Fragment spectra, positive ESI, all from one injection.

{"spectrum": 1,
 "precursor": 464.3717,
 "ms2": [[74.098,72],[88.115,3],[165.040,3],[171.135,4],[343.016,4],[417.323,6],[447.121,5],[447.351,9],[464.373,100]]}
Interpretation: Tentative composition C28H50NO4+. A better scan would help confirm this. Eluted at 389 s.

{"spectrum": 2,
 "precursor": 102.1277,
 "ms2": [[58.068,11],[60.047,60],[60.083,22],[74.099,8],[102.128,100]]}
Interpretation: Tentative composition C6H16N+. Eluted at 389 s.

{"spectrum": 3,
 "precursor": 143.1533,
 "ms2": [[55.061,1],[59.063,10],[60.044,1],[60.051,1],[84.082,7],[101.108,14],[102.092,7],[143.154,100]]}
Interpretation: Tentative composition C8H19N2+. The call may need more than this one scan. Eluted at 390 s.

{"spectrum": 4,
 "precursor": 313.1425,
 "ms2": [[91.055,64,"C7H7+"],[121.027,6],[149.023,100,"C8H5O3+"],[205.083,34],[296.227,7],[313.142,67,"C19H21O4+ precursor"]]}
Interpretation: Likely Benzyl butyl phthalate, CCCCOC(=O)c1ccccc1C(=O)OCc1ccccc1 or a close isomer (C19H20O4, [M+H]+). Class: Benzene and substituted derivatives. Eluted at 390 s.
Candidates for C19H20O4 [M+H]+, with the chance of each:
- Benzyl butyl phthalate, CCCCOC(=O)c1ccccc1C(=O)OCc1ccccc1 (0.45)
- none of these (0.55)

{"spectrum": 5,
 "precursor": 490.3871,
 "ms2": [[83.086,7,"C6H11+"],[100.112,70,"C6H14N+"],[149.025,4],[391.287,10],[490.389,100,"C30H52NO4+ precursor"]]}
Interpretation: Likely formula C30H51NO4 ([M+H]+, ion C30H52NO4+). Eluted at 391 s.

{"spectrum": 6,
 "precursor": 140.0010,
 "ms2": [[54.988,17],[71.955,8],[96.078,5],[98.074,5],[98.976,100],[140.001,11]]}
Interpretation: Reads as inorganic or metal-containing ion. Eluted at 395 s.

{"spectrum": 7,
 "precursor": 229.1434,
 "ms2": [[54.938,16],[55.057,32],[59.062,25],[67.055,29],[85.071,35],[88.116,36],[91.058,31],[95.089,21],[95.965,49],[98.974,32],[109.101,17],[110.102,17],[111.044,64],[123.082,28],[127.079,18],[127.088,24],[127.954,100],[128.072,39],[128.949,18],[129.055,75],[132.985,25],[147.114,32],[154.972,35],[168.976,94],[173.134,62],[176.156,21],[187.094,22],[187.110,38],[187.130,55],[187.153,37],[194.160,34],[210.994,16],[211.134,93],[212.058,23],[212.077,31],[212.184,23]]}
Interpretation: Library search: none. Formula: undetermined. Precursor loses H2O to 211.134. Low-mass fragments fit 129.055 C6H9O3+, 109.101 C8H13+, 67.055 C5H7+. Eluted at 397 s.

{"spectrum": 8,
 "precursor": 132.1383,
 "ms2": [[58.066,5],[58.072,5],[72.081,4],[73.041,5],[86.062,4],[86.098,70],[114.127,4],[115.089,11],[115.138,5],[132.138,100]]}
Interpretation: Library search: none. Formula: undetermined. Low-mass fragments fit 114.127 C7H16N+, 72.081 C4H10N+. Eluted at 402 s.

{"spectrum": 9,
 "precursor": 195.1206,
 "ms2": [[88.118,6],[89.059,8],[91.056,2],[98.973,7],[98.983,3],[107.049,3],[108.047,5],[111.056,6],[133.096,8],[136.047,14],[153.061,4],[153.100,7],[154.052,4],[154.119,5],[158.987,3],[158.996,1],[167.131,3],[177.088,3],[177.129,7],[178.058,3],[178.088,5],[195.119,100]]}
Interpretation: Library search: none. Formula: undetermined. Precursor loses C3H9N to 136.047. Low-mass fragments fit 133.096 C5H13N2O2+, 89.059 C4H9O2+. Eluted at 403 s.

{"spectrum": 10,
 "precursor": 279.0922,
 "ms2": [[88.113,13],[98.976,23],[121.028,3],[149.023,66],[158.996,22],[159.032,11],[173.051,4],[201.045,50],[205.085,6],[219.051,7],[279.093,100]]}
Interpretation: Composition C18H16OP+; not identified further. Eluted at 403 s.

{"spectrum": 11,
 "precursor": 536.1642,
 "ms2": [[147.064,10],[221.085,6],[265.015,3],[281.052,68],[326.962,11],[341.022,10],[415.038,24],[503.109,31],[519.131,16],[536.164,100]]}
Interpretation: Reads as siloxane background ion. Eluted at 411 s.

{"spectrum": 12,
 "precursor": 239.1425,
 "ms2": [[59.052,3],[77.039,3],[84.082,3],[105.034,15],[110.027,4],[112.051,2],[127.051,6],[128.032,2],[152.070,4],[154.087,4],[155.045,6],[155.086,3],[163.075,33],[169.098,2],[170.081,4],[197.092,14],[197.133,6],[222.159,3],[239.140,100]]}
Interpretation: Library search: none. Formula: undetermined. Precursor loses C2H2O to 197.133. Low-mass fragments fit 155.086 C12H11+, 77.039 C6H5+. Eluted at 419 s.

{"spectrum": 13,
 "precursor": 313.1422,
 "ms2": [[91.055,66,"C7H7+"],[121.025,4],[149.023,100,"C8H5O3+"],[205.085,28,"C12H13O3+"],[313.144,51,"C19H21O4+ precursor"]]}
Interpretation: Likely Benzyl butyl phthalate, CCCCOC(=O)c1ccccc1C(=O)OCc1ccccc1 or a close isomer (C19H20O4, [M+H]+). Eluted at 420 s.
Candidates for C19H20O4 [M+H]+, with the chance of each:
- Benzyl butyl phthalate, CCCCOC(=O)c1ccccc1C(=O)OCc1ccccc1 (0.45)
- none of these (0.55)

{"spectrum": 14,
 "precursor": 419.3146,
 "ms2": [[71.088,17],[85.102,12,"C6H13+"],[127.149,13],[149.024,95,"C8H5O3+"],[167.033,11,"C8H7O4+"],[235.149,4],[275.166,19],[293.176,10,"C17H25O4+"],[336.233,6],[377.230,7],[384.326,11],[401.167,9],[402.333,14],[419.313,100,"C26H43O4+ precursor"]]}
Interpretation: Tentative composition C26H43O4+. The call may need more than this one scan. Eluted at 421 s.
Candidates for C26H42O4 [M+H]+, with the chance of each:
- Diisononyl phthalate, CC(C)CCCCCCOC(=O)c1ccccc1C(=O)OCCCCCCC(C)C (0.25)
- Bis(3,5,5-trimethylhexyl) phthalate, CC(CCOC(=O)c1ccccc1C(=O)OCCC(C)CC(C)(C)C)CC(C)(C)C (0.05)
- none of these (0.70)

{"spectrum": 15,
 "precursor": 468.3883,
 "ms2": [[89.061,7],[133.086,11],[177.111,5],[283.175,63,"C12H27O7+"],[451.362,18,"C24H51O7+ (NH3 lost)"],[451.451,3],[468.390,100,"C24H54NO7+ precursor"]]}
Interpretation: [M+NH4]+ of C24H50O7; a weak lead is Hexaethylene glycol monododecyl ether, CCCCCCCCCCCCOCCOCCOCCOCCOCCOCCO or something close to it. Eluted at 422 s.
Candidates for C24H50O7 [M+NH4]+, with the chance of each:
- Hexaethylene glycol monododecyl ether, CCCCCCCCCCCCOCCOCCOCCOCCOCCOCCO (0.29)
- CCCCCCCCCCC(C)OCCOCCOCCOCCOCCOCCO (in silico) (0.04)
- CCCCCCCC(CCCC)OCCOCCOCCOCCOCCOCCO (0.03)
- none of these (0.64)

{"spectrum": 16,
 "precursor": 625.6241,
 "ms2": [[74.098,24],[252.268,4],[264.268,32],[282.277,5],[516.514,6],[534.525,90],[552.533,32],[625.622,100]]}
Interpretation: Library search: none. Tentative formulas, best first: C39H81N2O3+, score 0.14. Eluted at 425 s.

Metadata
Method: positive mode
Material: lipid standards
Run type: standard
Data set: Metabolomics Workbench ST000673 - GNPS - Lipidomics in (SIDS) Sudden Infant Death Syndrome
